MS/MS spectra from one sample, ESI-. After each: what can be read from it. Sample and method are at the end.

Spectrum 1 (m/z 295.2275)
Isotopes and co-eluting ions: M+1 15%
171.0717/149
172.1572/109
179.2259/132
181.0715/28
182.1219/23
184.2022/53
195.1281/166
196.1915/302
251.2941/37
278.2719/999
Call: Tentative composition C18H31O3-. This scan alone may not settle the call. Much of the strong signal is not assigned to this ion. Eluted at 87.4 min. Collision energy 35.

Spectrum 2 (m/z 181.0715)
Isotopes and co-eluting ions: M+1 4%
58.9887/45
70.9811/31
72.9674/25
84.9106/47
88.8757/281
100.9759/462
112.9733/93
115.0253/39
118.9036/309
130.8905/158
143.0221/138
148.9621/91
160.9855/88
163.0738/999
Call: Tentative composition C6H13O6-. Much of the strong signal is not assigned to this ion. Eluted at 87.4 min. Collision energy 35.

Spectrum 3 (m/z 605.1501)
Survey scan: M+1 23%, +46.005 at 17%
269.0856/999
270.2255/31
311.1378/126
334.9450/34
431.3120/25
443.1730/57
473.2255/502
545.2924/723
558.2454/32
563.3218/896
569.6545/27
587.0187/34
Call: Tentative composition C28H29O15-. This scan alone may not settle the call. Much of the strong signal is not assigned to this ion. Eluted at 87.5 min. Collision energy 35.

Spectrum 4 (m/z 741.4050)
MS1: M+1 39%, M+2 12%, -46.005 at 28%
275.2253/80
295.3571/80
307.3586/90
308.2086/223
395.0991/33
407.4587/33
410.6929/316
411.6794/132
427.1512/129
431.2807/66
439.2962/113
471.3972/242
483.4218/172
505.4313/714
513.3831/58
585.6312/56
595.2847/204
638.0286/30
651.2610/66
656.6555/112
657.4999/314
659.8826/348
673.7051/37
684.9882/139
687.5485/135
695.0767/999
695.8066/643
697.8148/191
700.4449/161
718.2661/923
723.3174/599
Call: Tentative composition C38H61O14-. This scan alone may not settle the call. Much of the strong signal is not assigned to this ion. Eluted at 87.4 min. Collision energy 35.

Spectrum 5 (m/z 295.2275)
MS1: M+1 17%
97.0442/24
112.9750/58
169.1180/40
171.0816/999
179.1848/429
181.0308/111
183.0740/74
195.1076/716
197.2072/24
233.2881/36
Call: Tentative composition C18H31O3-. Much of the strong signal is not assigned to this ion. Eluted at 87.5 min. Collision energy 35.

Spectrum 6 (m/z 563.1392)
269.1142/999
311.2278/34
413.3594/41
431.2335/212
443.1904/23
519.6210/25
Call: Tentative composition C26H27O14-. This scan alone may not settle the call. Much of the strong signal is not assigned to this ion. The spectrum may be mixed. Eluted at 87.5 min. Collision energy 35.

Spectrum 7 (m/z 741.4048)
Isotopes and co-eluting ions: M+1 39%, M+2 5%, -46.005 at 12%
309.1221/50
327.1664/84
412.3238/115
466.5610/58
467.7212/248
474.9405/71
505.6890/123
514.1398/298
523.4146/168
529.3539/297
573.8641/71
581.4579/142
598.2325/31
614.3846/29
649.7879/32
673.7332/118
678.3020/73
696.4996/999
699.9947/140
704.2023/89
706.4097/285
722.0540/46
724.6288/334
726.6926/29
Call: Tentative composition C38H61O14-. This scan alone may not settle the call. Much of the strong signal is not assigned to this ion. Eluted at 87.5 min. Collision energy 35.

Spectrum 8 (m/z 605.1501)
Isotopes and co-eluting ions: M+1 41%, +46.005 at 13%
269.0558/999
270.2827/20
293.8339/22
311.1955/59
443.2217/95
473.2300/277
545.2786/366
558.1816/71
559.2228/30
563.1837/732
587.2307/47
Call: Composition C28H29O15-; not identified further. This scan alone may not settle the call. Much of the strong signal is not assigned to this ion. Eluted at 87.6 min. Collision energy 35.

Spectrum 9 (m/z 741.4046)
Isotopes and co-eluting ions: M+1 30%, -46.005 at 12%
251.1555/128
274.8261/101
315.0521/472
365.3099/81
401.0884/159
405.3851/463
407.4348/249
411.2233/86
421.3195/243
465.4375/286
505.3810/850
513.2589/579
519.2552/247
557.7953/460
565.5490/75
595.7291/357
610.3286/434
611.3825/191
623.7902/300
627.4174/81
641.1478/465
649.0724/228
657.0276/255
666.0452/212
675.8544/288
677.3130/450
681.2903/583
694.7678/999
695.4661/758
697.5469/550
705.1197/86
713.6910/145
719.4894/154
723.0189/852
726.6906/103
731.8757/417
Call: Tentative composition C38H61O14-. This scan alone may not settle the call. Much of the strong signal is not assigned to this ion. Eluted at 87.3 min. Collision energy 35.

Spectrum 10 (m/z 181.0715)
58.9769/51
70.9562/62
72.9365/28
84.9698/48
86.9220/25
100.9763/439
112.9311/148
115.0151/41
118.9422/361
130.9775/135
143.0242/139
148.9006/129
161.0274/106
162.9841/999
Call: Tentative composition C6H13O6-. Much of the strong signal is not assigned to this ion. The spectrum may be mixed. Eluted at 87.4 min. Collision energy 35.

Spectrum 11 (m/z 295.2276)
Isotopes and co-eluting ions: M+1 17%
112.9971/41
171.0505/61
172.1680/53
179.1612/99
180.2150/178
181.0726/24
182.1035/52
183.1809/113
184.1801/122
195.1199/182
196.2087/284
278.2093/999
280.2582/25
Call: Tentative composition C18H31O3-. Much of the strong signal is not assigned to this ion. Eluted at 87.4 min. Collision energy 35.

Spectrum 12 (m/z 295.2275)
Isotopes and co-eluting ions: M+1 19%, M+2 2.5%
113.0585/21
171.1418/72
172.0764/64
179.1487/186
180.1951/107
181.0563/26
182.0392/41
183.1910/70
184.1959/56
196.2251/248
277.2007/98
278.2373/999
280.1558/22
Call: Tentative composition C18H31O3-. Much of the strong signal is not assigned to this ion. Eluted at 87.4 min. Collision energy 35.

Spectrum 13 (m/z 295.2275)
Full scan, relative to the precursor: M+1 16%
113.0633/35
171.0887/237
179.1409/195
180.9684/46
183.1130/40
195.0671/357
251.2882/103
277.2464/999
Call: Tentative composition C18H31O3-. Much of the strong signal is not assigned to this ion. Eluted at 87.5 min. Collision energy 35.

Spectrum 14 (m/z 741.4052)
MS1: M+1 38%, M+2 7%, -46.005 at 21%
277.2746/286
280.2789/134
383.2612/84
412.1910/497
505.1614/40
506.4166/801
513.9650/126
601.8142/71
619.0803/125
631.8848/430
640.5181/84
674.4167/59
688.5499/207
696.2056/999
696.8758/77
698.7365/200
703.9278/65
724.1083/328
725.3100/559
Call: Tentative composition C38H61O14-. This scan alone may not settle the call. Much of the strong signal is not assigned to this ion. Eluted at 87.5 min. Collision energy 35.

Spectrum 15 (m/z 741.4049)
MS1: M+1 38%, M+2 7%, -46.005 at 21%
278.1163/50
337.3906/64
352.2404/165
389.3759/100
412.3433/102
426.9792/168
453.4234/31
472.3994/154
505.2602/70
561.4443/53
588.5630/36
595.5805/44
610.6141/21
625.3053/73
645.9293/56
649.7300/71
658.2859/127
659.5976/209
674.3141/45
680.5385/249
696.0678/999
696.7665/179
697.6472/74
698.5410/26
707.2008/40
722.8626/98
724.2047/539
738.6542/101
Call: Tentative composition C38H61O14-. This scan alone may not settle the call. Much of the strong signal is not assigned to this ion. Eluted at 87.5 min. Collision energy 35.

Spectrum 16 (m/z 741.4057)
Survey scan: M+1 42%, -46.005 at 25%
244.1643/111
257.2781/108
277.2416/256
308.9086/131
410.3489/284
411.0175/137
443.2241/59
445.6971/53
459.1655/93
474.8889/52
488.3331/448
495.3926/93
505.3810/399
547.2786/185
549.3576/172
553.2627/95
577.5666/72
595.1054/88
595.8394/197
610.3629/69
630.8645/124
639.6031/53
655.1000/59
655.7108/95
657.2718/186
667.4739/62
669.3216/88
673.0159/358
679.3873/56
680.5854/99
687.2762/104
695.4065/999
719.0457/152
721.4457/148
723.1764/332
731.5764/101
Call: Assigned ions: 549.3576 C35H49O5-, 547.2786 C26H43O12-. Tentative composition C38H61O14-. Eluted at 87.4 min. Collision energy 35.

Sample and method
Listed for the study as a whole: Petroselinum crispum, blank sample
Acquired on: LTQ-FT (Thermo Fisher Scientific)
Sample: treatment: cultivation shelf grown, 15N labeled; tissue: shoot; organism: Petroselinum crispum; cultivar: Paramount
Project: LC-MS analysis of parsley
